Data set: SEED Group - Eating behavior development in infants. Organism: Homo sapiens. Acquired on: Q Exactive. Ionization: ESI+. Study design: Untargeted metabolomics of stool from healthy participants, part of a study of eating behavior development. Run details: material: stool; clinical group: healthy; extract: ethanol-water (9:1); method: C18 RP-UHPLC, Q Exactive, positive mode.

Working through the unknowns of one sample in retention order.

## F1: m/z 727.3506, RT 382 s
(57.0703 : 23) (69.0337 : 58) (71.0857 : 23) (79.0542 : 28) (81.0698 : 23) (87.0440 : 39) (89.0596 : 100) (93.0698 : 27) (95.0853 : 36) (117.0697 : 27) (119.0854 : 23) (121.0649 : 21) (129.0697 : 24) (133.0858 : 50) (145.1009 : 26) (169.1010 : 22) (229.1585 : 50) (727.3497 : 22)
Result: Fragments with one fitting formula: 169.1010 C13H13+, 145.1009 C11H13+, 129.0697 C10H9+, 121.0649 C8H9O+, 119.0854 C9H11+, 117.0697 C9H9+, 95.0853 C7H11+, 93.0698 C7H9+, 89.0596 C4H9O2+, 87.0440 C4H7O2+, 81.0698 C6H9+, 79.0542 C6H7+, 71.0857 C5H11+, 69.0337 C4H5O+, 57.0703 C4H9+. Often a marker: 89.0596 (polyethylene glycol unit); isomers are possible. Ranked ion formulas (unconfirmed): C36H55O15+, score 0.36; C31H55N2O17+, score 0.10. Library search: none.

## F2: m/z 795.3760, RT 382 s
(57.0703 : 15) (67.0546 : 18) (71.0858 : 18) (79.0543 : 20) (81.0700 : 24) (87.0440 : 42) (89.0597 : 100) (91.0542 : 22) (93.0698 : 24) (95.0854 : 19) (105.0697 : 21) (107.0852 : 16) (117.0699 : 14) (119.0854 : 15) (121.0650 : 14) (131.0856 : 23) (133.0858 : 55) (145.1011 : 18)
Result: Fragments with one fitting formula: 145.1011 C11H13+, 131.0856 C10H11+, 121.0650 C8H9O+, 119.0854 C9H11+, 117.0699 C9H9+, 107.0852 C8H11+, 105.0697 C8H9+, 95.0854 C7H11+, 93.0698 C7H9+, 91.0542 C7H7+, 89.0597 C4H9O2+, 87.0440 C4H7O2+, 81.0700 C6H9+, 79.0543 C6H7+, 71.0858 C5H11+, 67.0546 C5H7+, 57.0703 C4H9+. Often a marker: 91.0542 (benzyl or tropylium), 89.0597 (polyethylene glycol unit); isomers are possible. No formula scored well. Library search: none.

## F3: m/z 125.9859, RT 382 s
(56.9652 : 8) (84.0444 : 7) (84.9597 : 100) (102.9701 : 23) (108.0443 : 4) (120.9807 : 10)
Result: Reads as calcium adduct ion (CaC3H4NO2+).

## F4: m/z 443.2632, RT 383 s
(55.0547 : 10)(C4H7+) (67.0545 : 11)(C5H7+) (69.0701 : 14)(C5H9+) (81.0699 : 14)(C6H9+) (91.0541 : 22)(C7H7+) (93.0698 : 10)(C7H9+) (95.0854 : 19)(C7H11+) (105.0698 : 27)(C8H9+) (107.0853 : 9)(C8H11+) (109.1011 : 10)(C8H13+) (119.0854 : 39)(C9H11+) (121.1011 : 8)(C9H13+) (133.1010 : 29) (147.1166 : 47)(C11H15+) (161.1323 : 20)(C12H17+) (165.0909 : 8)(C10H13O2+) (203.1793 : 100)(C15H23+) (204.1826 : 8)
Result: Likely formula C23H38O8 ([M+H]+, ion C23H39O8+).
Candidates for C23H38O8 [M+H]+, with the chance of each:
Cochliobolin E, CC(=O)OCC1C2C(COC3OC(CO)C(O)C(O)C3O)=C(C)C1(C)CCC2C(C)C: 0.20
none of these: 0.80

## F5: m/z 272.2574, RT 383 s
(57.0703 : 4) (62.0604 : 16)(C2H8NO+) (87.0440 : 8)(C4H7O2+) (212.2370 : 14)(C14H30N+) (230.2477 : 100)(C14H32NO+) (231.2509 : 7) (254.2473 : 14)(C16H32NO+) (272.2578 : 41)(precursor)
Result: Tentatively N-dodecyl-N-(2-hydroxyethyl)acetamide, CCCCCCCCCCCCN(CCO)C(C)=O or a related isomer (C16H33NO2, [M+H]+). Class: Carboxylic acids and derivatives.
Candidates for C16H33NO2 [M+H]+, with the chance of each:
N-dodecyl-N-(2-hydroxyethyl)acetamide, CCCCCCCCCCCCN(CCO)C(C)=O: 0.68
none of these: 0.32

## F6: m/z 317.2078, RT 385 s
(55.0546 : 10)(C4H7+) (57.0703 : 9)(C4H9+) (67.0546 : 8)(C5H7+) (69.0701 : 17)(C5H9+) (81.0699 : 14)(C6H9+) (83.0856 : 15)(C6H11+) (93.0696 : 6)(C7H9+) (95.0854 : 14)(C7H11+) (97.1011 : 14)(C7H13+) (109.1011 : 8)(C8H13+) (111.1169 : 7)(C8H15+) (119.0856 : 6)(C9H11+) (241.1107 : 14) (253.1103 : 8) (254.2474 : 29) (255.2512 : 11) (259.1211 : 8) (317.2084 : 100)(precursor)
Result: Composition C18H30NaO3+; not identified further. Another ion of the same compound would help confirm this.

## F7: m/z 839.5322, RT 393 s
(57.0703 : 9)(C4H9+) (71.0858 : 18)(C5H11+) (73.0286 : 14)(C3H5O2+) (73.0649 : 9)(C4H9O+) (79.0543 : 7)(C6H7+) (85.1011 : 9)(C6H13+) (87.0441 : 43)(C4H7O2+) (89.0597 : 91)(C4H9O2+) (103.0389 : 20)(C4H7O3+) (105.0698 : 7)(C8H9+) (121.0648 : 12)(C8H9O+) (131.0700 : 8)(C6H11O3+) (133.0858 : 50) (177.1121 : 14)(C8H17O4+) (247.2058 : 8)(C17H27O+) (291.2312 : 7)(C19H31O2+) (447.3476 : 7)(C28H47O4+) (839.5325 : 100)(precursor)
Result: Likely formula C40H80O16 ([M+Na]+, ion C40H80NaO16+).
Candidates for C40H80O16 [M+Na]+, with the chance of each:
CCCCCCCCCCCC(=O)OCCOCCOCCOCCOCCOCCOCCOCCOCCOCCOCCOCCOCCOCCO: 0.49
none of these: 0.51

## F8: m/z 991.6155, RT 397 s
(57.0703 : 19)(C4H9+) (71.0857 : 23)(C5H11+) (79.0543 : 19)(C6H7+) (81.0336 : 23)(C5H5O+) (87.0442 : 29)(C4H7O2+) (89.0597 : 100)(C4H9O2+) (91.0539 : 20)(C7H7+) (105.0698 : 25)(C8H9+) (111.0416 : 36)(C4H8NaO2+) (133.0857 : 51) (155.0673 : 37)(C6H12NaO3+) (171.0627 : 22)(C6H12NaO4+) (199.0939 : 49)(C8H16NaO4+) (243.1206 : 27)(C10H20NaO5+) (271.1503 : 26)(C12H24NaO5+) (287.1458 : 20)(C12H24NaO6+) (331.1714 : 19)(C14H28NaO7+) (991.6169 : 43)(precursor)
Result: Tentatively CCCCCCCCCc1ccc(OCCOCCOCCOCCOCCOCCOCCOCCOCCOCCOCCOCCOCCOCCOCCOCCOCCO)cc1 or a related isomer (C49H92O18, [M+Na]+). Another ion of the same compound would help confirm this.
